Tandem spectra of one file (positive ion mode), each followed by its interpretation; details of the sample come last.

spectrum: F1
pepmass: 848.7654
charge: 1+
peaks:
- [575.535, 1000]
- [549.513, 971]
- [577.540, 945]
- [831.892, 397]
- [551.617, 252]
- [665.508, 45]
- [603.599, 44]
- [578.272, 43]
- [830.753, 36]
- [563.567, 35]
Composition C53H102NO6+; not identified further. A better scan would help confirm this. Retention time: 70.7 min.

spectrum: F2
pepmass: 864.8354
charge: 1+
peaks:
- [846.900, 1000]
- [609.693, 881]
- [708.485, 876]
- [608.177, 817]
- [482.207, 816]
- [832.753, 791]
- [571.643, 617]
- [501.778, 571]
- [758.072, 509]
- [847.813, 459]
Tentative composition C55H110NO5+. A better scan would help confirm this. Retention time: 71.7 min.

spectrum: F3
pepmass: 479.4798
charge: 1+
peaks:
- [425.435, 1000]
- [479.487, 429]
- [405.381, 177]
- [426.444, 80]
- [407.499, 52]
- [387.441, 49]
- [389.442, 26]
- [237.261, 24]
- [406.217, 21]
Tentative formulas, best first: C32H63O2+, score 0.46. Retention time: 69.7 min.

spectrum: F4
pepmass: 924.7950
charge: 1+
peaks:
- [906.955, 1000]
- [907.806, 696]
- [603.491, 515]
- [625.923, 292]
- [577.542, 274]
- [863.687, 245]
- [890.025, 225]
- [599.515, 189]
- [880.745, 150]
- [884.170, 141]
Tentative composition C59H106NO6+. Retention time: 70.7 min.

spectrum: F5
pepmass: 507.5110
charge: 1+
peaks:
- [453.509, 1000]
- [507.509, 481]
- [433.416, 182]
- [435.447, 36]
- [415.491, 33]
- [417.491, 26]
Tentative composition C34H67O2+. A better scan would help confirm this. Some main peaks are unassigned, so the spectrum may be mixed. Retention time: 70.3 min.

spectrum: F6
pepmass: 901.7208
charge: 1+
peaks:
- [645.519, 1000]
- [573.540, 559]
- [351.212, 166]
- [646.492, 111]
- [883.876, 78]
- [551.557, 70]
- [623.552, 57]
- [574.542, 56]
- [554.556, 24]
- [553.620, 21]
Tentative composition C57H98NaO6+. Retention time: 70.3 min.
Fragment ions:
- 646.492: C41H67NaO4+•
- 645.519: C42H70NaO3+
- 573.540: C42H69+
- 351.212: C18H32NaO5+

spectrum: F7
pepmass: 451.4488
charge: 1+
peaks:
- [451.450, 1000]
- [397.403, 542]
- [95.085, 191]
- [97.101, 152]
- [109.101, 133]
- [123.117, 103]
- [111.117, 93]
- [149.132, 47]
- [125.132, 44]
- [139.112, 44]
Tentative formulas, best first: C30H59O2+, score 0.89. Assuming C30H59O2+: fragments: 397.403 C26H53O2+, 149.132 C11H17+, 139.112 C9H15O+, 125.132 C9H17+, 123.117 C9H15+, 111.117 C8H15+, 109.101 C8H13+, 97.101 C7H13+, 95.085 C7H11+. Retention time: 71.0 min.

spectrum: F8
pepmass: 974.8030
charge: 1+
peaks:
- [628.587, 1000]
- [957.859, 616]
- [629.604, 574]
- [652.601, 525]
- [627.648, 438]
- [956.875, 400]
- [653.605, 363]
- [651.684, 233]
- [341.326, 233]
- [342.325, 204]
Tentative composition C63H106NO6+. What was isolated is the M+2 isotope of that ion. Estimated probability 0.65. Retention time: 70.3 min.

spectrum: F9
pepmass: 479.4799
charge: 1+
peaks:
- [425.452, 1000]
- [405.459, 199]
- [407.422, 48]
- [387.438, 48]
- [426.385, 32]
Tentative composition C32H63O2+. A better scan would help confirm this. Retention time: 71.0 min.

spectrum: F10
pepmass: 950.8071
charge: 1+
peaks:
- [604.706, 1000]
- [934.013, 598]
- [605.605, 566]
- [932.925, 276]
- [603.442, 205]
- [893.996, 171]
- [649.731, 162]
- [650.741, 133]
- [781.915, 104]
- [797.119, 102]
Tentative composition C61H106NO6+. What was isolated is the M+2 isotope of that ion. Retention time: 70.4 min.

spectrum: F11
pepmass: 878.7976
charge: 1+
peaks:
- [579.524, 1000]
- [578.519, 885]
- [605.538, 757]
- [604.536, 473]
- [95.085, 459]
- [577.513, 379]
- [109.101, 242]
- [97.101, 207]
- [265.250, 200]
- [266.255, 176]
Small ions: 109.101 C8H13+, 97.101 C7H13+, 95.085 C7H11+. Retention time: 71.6 min.

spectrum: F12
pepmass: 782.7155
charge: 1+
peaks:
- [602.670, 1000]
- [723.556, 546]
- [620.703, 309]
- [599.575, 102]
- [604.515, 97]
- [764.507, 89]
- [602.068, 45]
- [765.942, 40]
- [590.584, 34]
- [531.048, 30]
Tentative composition C48H96NO6+. A better scan would help confirm this. Estimated probability 0.90. Retention time: 70.1 min.
Fragment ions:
- 620.703: C43H90N+

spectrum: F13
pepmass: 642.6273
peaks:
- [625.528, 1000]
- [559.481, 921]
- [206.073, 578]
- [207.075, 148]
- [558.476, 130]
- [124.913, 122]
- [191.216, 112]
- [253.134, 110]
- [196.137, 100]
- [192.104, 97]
Tentative composition C40H82NO4+. What was isolated is the M+2 isotope of that ion. Retention time: 69.6 min.

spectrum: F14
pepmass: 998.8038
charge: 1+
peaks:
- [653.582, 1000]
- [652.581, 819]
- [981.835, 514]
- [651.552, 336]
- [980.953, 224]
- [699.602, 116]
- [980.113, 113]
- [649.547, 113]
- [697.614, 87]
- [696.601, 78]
Tentative composition C65H106NO6+. What was isolated is the M+2 isotope of that ion. Retention time: 70.2 min.

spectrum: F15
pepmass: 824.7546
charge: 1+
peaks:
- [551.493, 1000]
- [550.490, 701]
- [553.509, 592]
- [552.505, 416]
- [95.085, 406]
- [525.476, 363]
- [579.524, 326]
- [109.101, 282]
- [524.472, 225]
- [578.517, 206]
Small ions: 109.101 C8H13+, 95.085 C7H11+. Retention time: 70.8 min.

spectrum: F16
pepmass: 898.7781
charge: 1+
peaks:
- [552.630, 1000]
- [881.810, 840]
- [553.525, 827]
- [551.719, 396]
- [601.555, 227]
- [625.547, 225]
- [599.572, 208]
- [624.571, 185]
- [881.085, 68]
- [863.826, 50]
Tentative composition C57H104NO6+. A better scan would help confirm this. Retention time: 70.3 min.

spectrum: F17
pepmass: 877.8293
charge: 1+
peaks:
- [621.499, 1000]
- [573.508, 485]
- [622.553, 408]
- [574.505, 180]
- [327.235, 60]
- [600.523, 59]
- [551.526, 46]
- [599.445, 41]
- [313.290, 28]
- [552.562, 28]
Tentative composition C55H109N2O5+. Another ion of the same compound would help confirm this. Retention time: 70.6 min.

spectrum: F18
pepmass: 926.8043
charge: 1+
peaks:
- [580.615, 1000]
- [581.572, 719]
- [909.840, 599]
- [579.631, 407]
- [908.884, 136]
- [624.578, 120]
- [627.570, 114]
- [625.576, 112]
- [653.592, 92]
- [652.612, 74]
Tentative composition C59H106NO6+. What was isolated is the M+2 isotope of that ion. Estimated probability 0.60. Retention time: 71.1 min.

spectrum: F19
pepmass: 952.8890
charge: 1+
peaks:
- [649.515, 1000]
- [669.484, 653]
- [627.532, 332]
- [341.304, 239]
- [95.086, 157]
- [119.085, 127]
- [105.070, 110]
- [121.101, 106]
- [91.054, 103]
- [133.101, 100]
Small ions: 133.101 C10H13+, 121.101 C9H13+, 119.085 C9H11+, 105.070 C8H9+, 95.086 C7H11+, 91.054 C7H7+. Retention time: 70.7 min.

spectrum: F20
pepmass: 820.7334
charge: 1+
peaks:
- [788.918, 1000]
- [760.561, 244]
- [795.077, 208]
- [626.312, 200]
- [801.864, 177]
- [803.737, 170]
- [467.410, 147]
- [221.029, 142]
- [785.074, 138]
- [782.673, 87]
Composition C51H98NO6+; not identified further. A better scan would help confirm this. Retention time: 69.9 min.

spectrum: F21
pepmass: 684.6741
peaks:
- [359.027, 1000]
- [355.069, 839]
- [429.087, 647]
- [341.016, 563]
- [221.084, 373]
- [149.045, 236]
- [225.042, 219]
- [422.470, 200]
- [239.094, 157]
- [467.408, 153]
No annotation. Retention time: 70.8 min.

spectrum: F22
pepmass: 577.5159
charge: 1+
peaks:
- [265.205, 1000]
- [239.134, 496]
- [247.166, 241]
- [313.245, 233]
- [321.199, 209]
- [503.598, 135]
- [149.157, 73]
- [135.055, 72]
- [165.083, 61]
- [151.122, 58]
Tentative composition C37H69O4+. A better scan would help confirm this. Retention time: 71.6 min.

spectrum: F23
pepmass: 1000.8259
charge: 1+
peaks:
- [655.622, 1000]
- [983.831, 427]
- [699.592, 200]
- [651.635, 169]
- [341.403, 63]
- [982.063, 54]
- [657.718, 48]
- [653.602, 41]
Tentative composition C65H110NO6+. Estimated probability 0.72. Retention time: 71.0 min.
Fragment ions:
- 983.831: C65H109NO5+•
- 699.592: C45H79O5+
- 655.622: C41H83O5+
- 653.602: C48H77+

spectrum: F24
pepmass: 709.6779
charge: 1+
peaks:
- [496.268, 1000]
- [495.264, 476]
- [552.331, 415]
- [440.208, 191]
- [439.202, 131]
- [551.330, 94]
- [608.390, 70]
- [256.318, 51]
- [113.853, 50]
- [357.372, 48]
Tentative composition C44H89N2O4+. Another ion of the same compound would help confirm this. Some main peaks are unassigned, so the spectrum may be mixed. Retention time: 70.5 min.

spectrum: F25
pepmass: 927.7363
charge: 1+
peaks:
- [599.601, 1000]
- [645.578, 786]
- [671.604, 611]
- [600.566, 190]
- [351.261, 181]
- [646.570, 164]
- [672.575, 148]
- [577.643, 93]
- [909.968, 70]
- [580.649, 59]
Composition C59H100NaO6+; not identified further. A better scan would help confirm this. Retention time: 70.3 min.

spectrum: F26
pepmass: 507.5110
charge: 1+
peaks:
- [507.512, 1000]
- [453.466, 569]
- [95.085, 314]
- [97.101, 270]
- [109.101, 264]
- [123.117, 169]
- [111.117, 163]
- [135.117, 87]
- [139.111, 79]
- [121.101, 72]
Tentative composition C34H67O2+. Estimated probability 0.52. Retention time: 71.5 min.
Fragment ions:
- 507.512: precursor
- 453.466: C30H61O2+ (C4H6 lost)
- 139.111: C9H15O+
- 135.117: C10H15+
- 123.117: C9H15+
- 121.101: C9H13+
- 111.117: C8H15+
- 109.101: C8H13+
- 97.101: C7H13+
- 95.085: C7H11+

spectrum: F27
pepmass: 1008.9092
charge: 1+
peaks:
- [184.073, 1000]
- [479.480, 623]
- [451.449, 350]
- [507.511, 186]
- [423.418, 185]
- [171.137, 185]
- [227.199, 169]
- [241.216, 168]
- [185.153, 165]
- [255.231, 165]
No confident match or formula. Retention time: 71.6 min.

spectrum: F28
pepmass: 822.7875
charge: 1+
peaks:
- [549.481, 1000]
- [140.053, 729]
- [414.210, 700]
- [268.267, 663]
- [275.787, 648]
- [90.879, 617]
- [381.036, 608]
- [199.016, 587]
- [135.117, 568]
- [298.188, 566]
Tentative composition C52H104NO5+. Retention time: 71.2 min.

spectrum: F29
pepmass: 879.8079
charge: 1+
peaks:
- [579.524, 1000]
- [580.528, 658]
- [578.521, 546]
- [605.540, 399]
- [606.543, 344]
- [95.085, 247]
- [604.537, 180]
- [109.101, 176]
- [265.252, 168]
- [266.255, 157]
Tentative composition C54H107N2O6+. A better scan would help confirm this. Estimated probability 0.75. Retention time: 71.5 min.
Fragment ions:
- 606.543: C38H72NO4+
- 580.528: C36H70NO4+
- 265.252: C18H33O+
- 109.101: C8H13+
- 95.085: C7H11+

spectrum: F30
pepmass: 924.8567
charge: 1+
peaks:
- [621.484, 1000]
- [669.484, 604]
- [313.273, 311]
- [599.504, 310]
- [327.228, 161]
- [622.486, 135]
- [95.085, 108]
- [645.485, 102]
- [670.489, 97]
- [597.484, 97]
Small ions: 95.085 C7H11+. Retention time: 69.8 min.

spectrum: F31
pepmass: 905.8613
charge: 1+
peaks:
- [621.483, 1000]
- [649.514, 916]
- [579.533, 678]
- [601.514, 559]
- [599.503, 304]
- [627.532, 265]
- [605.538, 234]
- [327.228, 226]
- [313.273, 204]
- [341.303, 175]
Tentative composition C57H113N2O5+. Another ion of the same compound would help confirm this. Retention time: 71.5 min.

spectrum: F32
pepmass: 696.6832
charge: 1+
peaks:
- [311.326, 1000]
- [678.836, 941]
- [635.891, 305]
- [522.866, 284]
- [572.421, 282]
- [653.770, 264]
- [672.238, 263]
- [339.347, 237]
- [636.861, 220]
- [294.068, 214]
Tentative composition C44H90NO4+. Retention time: 71.2 min.

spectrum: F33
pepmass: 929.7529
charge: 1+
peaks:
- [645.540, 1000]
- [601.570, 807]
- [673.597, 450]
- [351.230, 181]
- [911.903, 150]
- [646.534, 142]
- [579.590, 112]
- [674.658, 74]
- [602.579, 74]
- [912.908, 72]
Tentative composition C59H102NaO6+. Retention time: 71.2 min.
Fragment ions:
- 645.540: C39H74NaO5+
- 601.570: C44H73+

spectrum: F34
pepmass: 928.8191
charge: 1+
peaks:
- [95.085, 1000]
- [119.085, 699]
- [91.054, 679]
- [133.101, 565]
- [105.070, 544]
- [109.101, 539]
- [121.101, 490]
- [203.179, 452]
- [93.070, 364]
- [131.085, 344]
Tentative composition C59H108NO6+. Retention time: 71.5 min.

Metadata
Species: Mus musculus
Mass spectrometer: LTQ Orbitrap Velos
Time: 4 days
Strain: C57BL/6J
Method: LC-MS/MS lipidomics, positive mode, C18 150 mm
Treatment: wild-type West Nile virus
Material: brain cortex
Extract: MPLEx chloroform/methanol, lipid phase
Study: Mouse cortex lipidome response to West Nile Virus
Keywords: omics, lipidomics, WNV
MassIVE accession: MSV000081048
